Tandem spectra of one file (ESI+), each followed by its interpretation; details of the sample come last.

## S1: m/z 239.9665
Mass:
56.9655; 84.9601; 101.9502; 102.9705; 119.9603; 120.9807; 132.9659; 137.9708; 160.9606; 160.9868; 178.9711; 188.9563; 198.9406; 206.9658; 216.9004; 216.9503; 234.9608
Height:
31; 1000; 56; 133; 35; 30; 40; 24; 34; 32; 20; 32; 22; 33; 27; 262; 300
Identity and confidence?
Likely inorganic or metal-containing ion. Retention 16 s.

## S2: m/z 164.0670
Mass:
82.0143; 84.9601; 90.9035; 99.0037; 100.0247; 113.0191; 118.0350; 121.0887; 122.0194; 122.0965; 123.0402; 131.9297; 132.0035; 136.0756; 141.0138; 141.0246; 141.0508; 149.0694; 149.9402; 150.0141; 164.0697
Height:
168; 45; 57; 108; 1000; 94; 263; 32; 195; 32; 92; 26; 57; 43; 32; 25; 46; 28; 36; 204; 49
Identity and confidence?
Likely magnesium adduct ion: MgC6H10N3O+. Retention 17 s.

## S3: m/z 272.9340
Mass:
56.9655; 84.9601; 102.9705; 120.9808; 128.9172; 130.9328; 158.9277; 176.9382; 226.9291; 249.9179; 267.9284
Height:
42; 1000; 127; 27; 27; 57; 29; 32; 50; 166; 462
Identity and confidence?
Likely inorganic or metal-containing ion. Retention 17 s.

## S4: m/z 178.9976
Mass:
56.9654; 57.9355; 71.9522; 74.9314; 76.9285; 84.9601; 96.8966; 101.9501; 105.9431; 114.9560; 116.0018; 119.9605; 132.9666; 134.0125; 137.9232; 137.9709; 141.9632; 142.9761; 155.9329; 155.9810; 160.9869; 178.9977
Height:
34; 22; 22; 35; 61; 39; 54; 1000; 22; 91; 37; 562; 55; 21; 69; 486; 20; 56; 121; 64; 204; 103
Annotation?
Likely inorganic or metal-containing ion. Retention 18 s.

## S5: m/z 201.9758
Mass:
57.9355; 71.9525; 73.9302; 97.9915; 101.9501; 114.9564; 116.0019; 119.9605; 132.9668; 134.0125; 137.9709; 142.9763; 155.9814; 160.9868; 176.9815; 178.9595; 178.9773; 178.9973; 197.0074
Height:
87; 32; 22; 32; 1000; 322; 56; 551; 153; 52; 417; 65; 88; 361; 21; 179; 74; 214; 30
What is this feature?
Likely inorganic or metal-containing ion. Retention 23 s.

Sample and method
Instrument: Q Exactive Plus
Study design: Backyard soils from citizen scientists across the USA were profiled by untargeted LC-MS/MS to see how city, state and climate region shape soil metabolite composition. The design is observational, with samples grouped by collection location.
This injection: extract: methanol/dichloromethane/ethyl acetate/acetonitrile 1:1:1:1; setting: city: Newalla; method: C18 reverse phase, positive mode, Q Exactive Plus; material: backyard soil; state: OK
Project: Universtiy of Oklahoma USA soils 2019
Tags: soil, citizen science
